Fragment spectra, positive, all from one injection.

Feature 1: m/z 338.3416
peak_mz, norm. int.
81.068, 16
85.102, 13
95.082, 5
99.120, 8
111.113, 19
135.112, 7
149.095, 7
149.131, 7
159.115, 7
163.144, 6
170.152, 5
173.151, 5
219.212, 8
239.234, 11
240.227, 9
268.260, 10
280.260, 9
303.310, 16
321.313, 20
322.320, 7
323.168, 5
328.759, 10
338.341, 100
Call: Ion formula C22H44NO+; adduct and structure open. Elutes at 460 s.

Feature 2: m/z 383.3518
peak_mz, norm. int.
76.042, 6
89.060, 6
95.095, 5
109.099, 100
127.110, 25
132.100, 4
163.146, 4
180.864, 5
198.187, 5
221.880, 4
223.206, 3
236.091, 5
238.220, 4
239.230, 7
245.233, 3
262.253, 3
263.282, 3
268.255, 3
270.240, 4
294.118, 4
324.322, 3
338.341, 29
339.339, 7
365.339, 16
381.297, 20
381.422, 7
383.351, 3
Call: Ion formula C24H47O3+; adduct and structure open. This scan alone may not settle the call. Some main peaks are unassigned, so the spectrum may be mixed. Elutes at 466 s.

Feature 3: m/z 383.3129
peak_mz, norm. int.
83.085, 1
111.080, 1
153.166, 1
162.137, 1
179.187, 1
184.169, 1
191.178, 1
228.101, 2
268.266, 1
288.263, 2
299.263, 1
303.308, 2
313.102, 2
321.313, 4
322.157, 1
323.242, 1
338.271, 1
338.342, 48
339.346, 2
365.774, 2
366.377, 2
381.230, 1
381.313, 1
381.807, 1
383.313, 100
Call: Ion formula probably C21H44NaO4+. Another ion of the same compound would help confirm this. Elutes at 458 s.

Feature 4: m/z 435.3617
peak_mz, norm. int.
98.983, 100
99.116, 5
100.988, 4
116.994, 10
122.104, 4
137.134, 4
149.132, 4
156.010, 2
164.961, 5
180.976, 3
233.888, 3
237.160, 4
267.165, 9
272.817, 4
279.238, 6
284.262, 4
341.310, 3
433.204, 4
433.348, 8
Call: Ion formula C24H52O4P+; adduct and structure open. This scan alone may not settle the call. Some main peaks are unassigned, so the spectrum may be mixed. Elutes at 463 s.

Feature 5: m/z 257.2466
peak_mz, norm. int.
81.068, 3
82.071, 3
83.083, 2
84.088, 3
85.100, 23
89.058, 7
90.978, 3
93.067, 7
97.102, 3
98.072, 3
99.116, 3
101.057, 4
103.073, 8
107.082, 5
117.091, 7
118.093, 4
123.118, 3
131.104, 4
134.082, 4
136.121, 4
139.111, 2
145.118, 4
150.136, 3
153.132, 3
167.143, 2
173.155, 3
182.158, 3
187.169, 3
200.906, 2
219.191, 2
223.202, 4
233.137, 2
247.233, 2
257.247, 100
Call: Peaks explained: 187.169 C11H23O2+, 117.091 C6H13O2+, 99.116 C7H15+, 97.102 C7H13+. C16H33O2+; most likely C16H32O2 as [M+H]+. No structure assigned. Elutes at 454 s.

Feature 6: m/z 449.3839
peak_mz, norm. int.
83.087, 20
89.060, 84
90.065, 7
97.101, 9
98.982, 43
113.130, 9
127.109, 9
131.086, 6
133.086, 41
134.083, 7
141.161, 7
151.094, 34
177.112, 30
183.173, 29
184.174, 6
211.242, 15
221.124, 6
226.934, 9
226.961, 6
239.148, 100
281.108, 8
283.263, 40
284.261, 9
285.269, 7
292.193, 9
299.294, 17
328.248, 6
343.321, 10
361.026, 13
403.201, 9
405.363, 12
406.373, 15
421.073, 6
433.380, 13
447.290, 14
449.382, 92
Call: C25H53O6+; most likely C25H52O6 as [M+H]+. No structure assigned. This scan alone may not settle the call. Estimated probability 0.75. Elutes at 456 s.
Structure candidates for C25H52O6 [M+H]+, most likely first: CCCCCCCCCCCCCCCOCCOCCOCCOCCOCCO (28%); CCCCCCCCOCCOCCOCCOCCOCCOCCCCCCC (3%); other (69%)

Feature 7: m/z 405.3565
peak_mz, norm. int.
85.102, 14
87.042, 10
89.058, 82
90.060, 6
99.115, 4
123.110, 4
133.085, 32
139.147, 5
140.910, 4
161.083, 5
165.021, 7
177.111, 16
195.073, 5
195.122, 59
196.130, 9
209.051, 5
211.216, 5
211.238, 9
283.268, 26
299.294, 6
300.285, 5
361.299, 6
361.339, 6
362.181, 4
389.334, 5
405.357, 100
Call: Ion formula probably C23H49O5+. This scan alone may not settle the call. Elutes at 457 s.

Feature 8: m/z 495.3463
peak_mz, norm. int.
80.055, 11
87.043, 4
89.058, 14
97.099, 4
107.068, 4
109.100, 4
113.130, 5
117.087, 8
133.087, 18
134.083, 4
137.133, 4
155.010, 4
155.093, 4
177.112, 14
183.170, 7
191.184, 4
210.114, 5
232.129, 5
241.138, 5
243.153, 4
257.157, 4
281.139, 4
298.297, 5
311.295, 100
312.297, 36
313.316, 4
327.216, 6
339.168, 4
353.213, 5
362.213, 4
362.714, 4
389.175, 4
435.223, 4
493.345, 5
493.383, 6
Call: Ion formula probably C32H47O4+. This scan alone may not settle the call. Estimated probability 0.78. Elutes at 472 s.

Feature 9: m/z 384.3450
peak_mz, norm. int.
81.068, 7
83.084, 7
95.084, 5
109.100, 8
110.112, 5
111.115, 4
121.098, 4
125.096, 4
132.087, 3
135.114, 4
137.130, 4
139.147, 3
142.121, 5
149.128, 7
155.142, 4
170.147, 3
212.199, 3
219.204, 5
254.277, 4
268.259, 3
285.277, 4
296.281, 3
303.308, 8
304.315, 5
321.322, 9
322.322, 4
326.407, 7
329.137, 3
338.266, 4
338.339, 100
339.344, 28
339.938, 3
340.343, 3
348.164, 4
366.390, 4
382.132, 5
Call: Ion formula C23H46NO3+; adduct and structure open. This scan alone may not settle the call. Estimated probability 0.97. Elutes at 461 s.

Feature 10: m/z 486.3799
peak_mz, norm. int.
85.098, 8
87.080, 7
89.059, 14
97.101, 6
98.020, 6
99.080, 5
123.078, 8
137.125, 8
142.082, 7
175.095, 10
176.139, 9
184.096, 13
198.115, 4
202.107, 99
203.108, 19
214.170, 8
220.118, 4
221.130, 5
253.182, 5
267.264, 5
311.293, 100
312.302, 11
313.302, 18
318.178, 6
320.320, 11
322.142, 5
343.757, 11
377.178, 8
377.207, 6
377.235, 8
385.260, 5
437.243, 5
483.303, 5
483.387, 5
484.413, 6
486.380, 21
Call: Ion formula probably C27H52NO6+. This scan alone may not settle the call. Estimated probability 0.77. Elutes at 472 s.

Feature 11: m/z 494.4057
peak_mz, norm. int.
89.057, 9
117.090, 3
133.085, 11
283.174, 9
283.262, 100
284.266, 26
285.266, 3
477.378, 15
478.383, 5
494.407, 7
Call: Main product ions: 477.378 C26H53O7+, 283.174 C12H27O7+. Ion formula C26H56NO7+; adduct and structure open. Some main peaks are unassigned, so the spectrum may be mixed. Elutes at 453 s.

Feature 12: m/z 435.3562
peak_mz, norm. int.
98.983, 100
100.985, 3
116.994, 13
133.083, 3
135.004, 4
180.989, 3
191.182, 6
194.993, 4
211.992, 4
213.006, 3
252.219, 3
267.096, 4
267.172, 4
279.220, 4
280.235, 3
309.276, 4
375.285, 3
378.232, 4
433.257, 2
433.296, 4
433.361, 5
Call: Ion formula probably C24H48N2NaO3+. This scan alone may not settle the call. Estimated probability 0.68. Elutes at 464 s.
Structure candidates for C24H48N2O3 [M+Na]+, most likely first: 2-amino-6-(octadecanoylamino)hexanoic acid, CCCCCCCCCCCCCCCCCC(=O)NCCCCC(N)C(=O)O (33%); other (67%)

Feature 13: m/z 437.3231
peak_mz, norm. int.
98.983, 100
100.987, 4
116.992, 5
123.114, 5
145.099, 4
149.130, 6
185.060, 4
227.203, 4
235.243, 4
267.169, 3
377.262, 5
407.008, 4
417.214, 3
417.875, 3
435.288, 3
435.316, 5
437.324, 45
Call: Ion formula probably C24H46NaO5+. Another ion of the same compound would help confirm this. Some main peaks are unassigned, so the spectrum may be mixed. Elutes at 462 s.

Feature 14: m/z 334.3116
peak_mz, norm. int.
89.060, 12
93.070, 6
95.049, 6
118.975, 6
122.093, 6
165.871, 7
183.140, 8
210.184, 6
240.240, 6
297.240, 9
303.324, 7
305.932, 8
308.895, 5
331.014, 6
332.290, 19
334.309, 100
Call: Ion formula C22H40NO+; adduct and structure open. This scan alone may not settle the call. Elutes at 464 s.

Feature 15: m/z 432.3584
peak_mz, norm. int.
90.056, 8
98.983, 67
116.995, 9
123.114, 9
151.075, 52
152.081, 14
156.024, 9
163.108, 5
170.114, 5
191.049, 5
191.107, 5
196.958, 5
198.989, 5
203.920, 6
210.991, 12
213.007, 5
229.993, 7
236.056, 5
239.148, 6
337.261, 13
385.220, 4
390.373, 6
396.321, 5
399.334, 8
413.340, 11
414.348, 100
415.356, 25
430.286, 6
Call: Ion formula probably C26H46N3O2+. This scan alone may not settle the call. Estimated probability 0.72. Elutes at 468 s.

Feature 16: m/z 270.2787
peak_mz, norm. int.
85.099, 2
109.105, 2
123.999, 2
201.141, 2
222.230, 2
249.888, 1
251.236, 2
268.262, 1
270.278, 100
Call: Ion formula probably C17H36NO+. Elutes at 457 s.

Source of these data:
Organism: Homo sapiens
Instrument: maXis
Study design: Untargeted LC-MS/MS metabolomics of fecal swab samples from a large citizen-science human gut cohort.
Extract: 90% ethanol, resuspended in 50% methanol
Material: feces
Clinical group: healthy
Title: AmericanGut3K dataset
